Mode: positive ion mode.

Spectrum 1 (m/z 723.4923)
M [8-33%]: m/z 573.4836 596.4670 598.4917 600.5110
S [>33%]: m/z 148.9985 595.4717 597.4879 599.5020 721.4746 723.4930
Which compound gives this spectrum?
Ion formula probably C39H73NaO8P+. This ion alone may not settle the call. Observed at 9.8 min.
Annotated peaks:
723.4930: C39H73NaO8P+ (precursor)
599.5020: C37H68NaO4+
148.9985: C2H7NaO4P+

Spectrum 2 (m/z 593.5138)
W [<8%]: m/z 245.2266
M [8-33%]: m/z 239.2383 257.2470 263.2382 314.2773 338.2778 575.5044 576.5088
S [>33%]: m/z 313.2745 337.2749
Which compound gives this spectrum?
Ion formula probably C37H69O5+. Observed at 10.6 min.
Annotated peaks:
575.5044: C37H67O4+ loss of H2O
337.2749: C21H37O3+
313.2745: C19H37O3+
263.2382: C18H31O+
257.2470: C16H33O2+
245.2266: C18H29+
239.2383: C16H31O+

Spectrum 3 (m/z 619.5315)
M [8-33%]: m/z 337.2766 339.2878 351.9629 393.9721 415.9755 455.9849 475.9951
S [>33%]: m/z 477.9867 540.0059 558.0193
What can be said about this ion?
Ion formula probably C39H71O5+. Some main peaks are unassigned, so the spectrum may be mixed. Observed at 10.6 min.

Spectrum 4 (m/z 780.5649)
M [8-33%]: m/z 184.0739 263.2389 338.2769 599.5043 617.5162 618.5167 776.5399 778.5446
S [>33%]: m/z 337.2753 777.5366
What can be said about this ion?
Losses from the precursor: C6H10O5 to 618.5167. Observed at 10.8 min.

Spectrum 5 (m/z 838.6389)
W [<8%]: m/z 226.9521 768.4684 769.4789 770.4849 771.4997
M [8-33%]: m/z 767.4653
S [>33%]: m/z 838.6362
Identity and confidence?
Ion formula C46H89NNaO10+; adduct and structure open. This ion alone may not settle the call. Observed at 11.4 min.

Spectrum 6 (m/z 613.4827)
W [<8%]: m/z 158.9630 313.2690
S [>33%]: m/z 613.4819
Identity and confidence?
Ion formula probably C37H66NaO5+. This scan alone may not settle the call. Observed at 11.6 min.

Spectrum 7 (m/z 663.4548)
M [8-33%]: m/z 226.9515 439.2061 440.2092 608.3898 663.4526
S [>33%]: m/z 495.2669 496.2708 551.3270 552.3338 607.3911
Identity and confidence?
Ion formula probably C42H64O4P+. This spectrum alone may not be enough to confirm it. Observed at 11.7 min.

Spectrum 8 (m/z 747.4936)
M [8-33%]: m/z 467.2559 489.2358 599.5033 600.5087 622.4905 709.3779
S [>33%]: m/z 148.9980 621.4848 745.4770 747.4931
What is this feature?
Ion formula C41H73NaO8P+; adduct and structure open. Likely class: Glycerophospholipids. Observed at 13.0 min.
Annotated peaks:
747.4931: C41H73NaO8P+ (precursor)
148.9980: C2H7NaO4P+

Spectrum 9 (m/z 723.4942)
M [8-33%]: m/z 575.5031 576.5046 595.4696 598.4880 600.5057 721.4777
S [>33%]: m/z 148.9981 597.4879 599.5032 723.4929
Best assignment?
[M+Na]+ of C39H73O8P; a weak lead is CCCCCC=CCC=CCCCCCCCC(=O)OCC(COP(=O)(O)OCC)OC(=O)CCCCCCCCCCCCCCC or something close to it. Likely class: Glycerophospholipids. Observed at 13.1 min.
Annotated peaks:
723.4929: C39H73NaO8P+ (precursor)
599.5032: C37H68NaO4+
148.9981: C2H7NaO4P+
Candidates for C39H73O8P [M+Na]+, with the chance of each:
1-palmitoyl-2-linoleoyl-glycero-3-phosphoethanol, CCCCCC=CCC=CCCCCCCCC(=O)OC(COC(=O)CCCCCCCCCCCCCCC)COP(=O)(O)OCC (30%)
CCCCCC=CCC=CCCCCCCCC(=O)OCC(COP(=O)(O)OCC)OC(=O)CCCCCCCCCCCCCCC (20%)
CCCCCC=CCC=CCCCCCCCC(=O)OC(COC(=O)C(C)CCCCCCCCCCCCC)COP(=O)(O)OCC (4%)
none of these (46%)

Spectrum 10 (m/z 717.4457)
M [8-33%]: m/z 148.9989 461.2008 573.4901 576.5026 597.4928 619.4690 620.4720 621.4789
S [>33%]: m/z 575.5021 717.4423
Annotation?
Losses from the precursor: H3PO4 to 619.4690. Observed at 13.1 min.

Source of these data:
Source given for the study: food metagenome
Instrument: maXis
Study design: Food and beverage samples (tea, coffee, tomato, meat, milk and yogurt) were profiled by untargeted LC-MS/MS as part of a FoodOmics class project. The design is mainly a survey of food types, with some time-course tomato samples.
Material: tomato
Extract: ethanol
Method: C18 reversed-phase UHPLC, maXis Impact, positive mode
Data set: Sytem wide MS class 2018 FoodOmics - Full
